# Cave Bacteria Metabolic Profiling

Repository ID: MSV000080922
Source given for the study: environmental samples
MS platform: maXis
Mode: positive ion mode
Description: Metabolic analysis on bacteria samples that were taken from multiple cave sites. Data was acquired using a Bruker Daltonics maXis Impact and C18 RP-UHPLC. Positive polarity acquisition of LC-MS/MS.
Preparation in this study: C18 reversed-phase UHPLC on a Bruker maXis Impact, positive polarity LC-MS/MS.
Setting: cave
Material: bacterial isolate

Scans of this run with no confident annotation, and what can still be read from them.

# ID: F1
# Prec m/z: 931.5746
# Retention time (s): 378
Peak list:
325.273 | 999 (C20H37O3+)
326.276 | 168
327.276 | 21
466.290 | 141
467.293 | 33
$$$$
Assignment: Best ion formula, uncertain: C44H89N2O14P2+. Class: Glycerophospholipids. Estimated probability 0.85.

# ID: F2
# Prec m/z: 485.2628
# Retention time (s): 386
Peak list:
120.966 | 155
136.929 | 101
176.995 | 64
195.001 | 191
325.272 | 465
365.264 | 89
427.219 | 112 (C20H37NaO6P+)
443.185 | 72
445.229 | 999 (C20H39NaO7P+)
461.194 | 210
$$$$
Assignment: Best ion formula, uncertain: C23H43NaO7P+. Another ion of the same compound would help confirm this. Estimated probability 0.51.

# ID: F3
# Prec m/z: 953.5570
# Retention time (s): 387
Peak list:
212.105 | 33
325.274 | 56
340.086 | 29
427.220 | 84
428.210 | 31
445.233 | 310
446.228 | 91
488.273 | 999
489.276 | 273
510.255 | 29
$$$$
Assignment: Likely the lipid LPE 17:1 (C22H44NO7P, [2M+Na]+). Another ion of the same compound would help confirm this. Estimated probability 0.79.

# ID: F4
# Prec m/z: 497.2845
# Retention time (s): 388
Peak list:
107.086 | 89 (C8H11+)
121.103 | 95 (C9H13+)
135.115 | 96 (C10H15+)
149.131 | 105
167.978 | 160
251.236 | 84 (C17H31O+)
325.273 | 999 (C20H37O3+)
326.276 | 328
437.201 | 185
438.214 | 81
$$$$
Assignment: Tentatively the lipid LPG 17:1 (C23H45O9P, [M+H]+). Estimated probability 0.64.

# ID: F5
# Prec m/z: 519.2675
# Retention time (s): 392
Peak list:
115.036 | 100 (C3H8NaO3+)
176.992 | 509 (C3H7NaO5P+)
195.003 | 999 (C3H9NaO6P+)
269.038 | 166
325.271 | 753
326.273 | 271
365.270 | 103
427.218 | 138 (C20H37NaO6P+)
445.224 | 112
519.269 | 825 (C23H45NaO9P+ (precursor))
$$$$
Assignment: Tentatively the lipid LPG 17:1 (C23H45O9P, [M+Na]+). Estimated probability 0.58.

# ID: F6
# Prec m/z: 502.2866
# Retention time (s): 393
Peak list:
79.055 | 135 (C6H7+)
120.965 | 335
164.009 | 328
164.931 | 143
247.244 | 154 (C18H31+)
327.278 | 149
339.289 | 999
340.291 | 272
459.246 | 535 (C21H41NaO7P+)
502.289 | 325 (C23H46NNaO7P+ (precursor))
$$$$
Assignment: Tentatively the lipid LPE 18:1 (C23H46NO7P, [M+Na]+). Estimated probability 0.58.

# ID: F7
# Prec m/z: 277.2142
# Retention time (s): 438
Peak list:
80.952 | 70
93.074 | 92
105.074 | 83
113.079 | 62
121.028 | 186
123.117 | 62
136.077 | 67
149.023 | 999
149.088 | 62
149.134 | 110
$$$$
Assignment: No confident formula. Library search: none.

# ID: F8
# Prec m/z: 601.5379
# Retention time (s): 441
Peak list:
129.090 | 417 (C7H13O2+)
153.127 | 415 (C10H17O+)
177.164 | 308 (C13H21+)
195.174 | 450 (C13H23O+)
247.243 | 572 (C18H31+)
265.250 | 999 (C18H33O+)
283.260 | 926 (C18H35O2+)
284.263 | 373
301.142 | 626
327.226 | 719
$$$$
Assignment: Best ion formula, uncertain: C36H73O6+. Estimated probability 0.58.

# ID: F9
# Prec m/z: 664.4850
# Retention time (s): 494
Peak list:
109.099 | 185
121.138 | 131
193.193 | 162 (C14H25+)
359.215 | 245
497.280 | 160
521.464 | 330 (C30H66O4P+)
522.458 | 145
523.471 | 999 (C33H63O4+)
524.469 | 361 (C32H62NO4+)
622.023 | 454
$$$$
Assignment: C35H71NO8P+; most likely C35H70NO8P as [M+H]+. No structure assigned. A better scan would help confirm this. Estimated probability 0.79.

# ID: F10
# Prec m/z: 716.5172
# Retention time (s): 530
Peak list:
83.085 | 163 (C6H11+)
95.086 | 203 (C7H11+)
109.103 | 273 (C8H13+)
184.882 | 220
265.248 | 143
280.256 | 174
381.292 | 359
575.499 | 999
576.498 | 405 (C36H66NO4+)
577.513 | 218
$$$$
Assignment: Tentatively the lipid PE 34:2 (C39H74NO8P, [M+H]+). Estimated probability 0.65.

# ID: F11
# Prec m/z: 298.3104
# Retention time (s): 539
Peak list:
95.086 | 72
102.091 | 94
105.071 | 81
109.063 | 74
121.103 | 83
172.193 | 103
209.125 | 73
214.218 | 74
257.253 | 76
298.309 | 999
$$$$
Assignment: Best ion formula, uncertain: C19H40NO+.

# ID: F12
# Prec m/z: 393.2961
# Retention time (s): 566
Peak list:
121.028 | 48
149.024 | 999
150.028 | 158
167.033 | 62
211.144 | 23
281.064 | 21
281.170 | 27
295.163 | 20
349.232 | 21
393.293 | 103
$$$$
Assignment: C22H42NaO4+; most likely C22H42O4 as [M+Na]+. No structure assigned.

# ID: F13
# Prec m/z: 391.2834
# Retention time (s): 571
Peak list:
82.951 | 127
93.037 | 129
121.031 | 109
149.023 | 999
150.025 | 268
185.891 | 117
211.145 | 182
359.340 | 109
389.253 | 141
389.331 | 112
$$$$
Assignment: Best ion formula, uncertain: C24H39O4+. Some main peaks are unassigned, so the spectrum may be mixed.

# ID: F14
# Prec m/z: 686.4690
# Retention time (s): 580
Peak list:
95.085 | 281 (C7H11+)
109.102 | 287 (C8H13+)
120.967 | 759 (C2H2O4P+)
164.008 | 999 (C2H8NNaO4P+)
190.902 | 256
523.471 | 582
524.477 | 250
545.458 | 654 (C33H62NaO4+)
549.486 | 611 (C33H66NaO4+)
686.477 | 539 (C35H70NNaO8P+ (precursor))
$$$$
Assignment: Tentatively the lipid PE 30:0 (C35H70NO8P, [M+Na]+). A better scan would help confirm this. Estimated probability 0.65.

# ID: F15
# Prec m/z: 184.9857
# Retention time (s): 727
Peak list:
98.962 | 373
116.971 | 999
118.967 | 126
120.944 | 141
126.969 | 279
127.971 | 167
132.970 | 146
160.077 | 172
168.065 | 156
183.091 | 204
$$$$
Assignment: Likely inorganic or metal-containing ion. A better scan would help confirm this. Estimated probability 0.71.
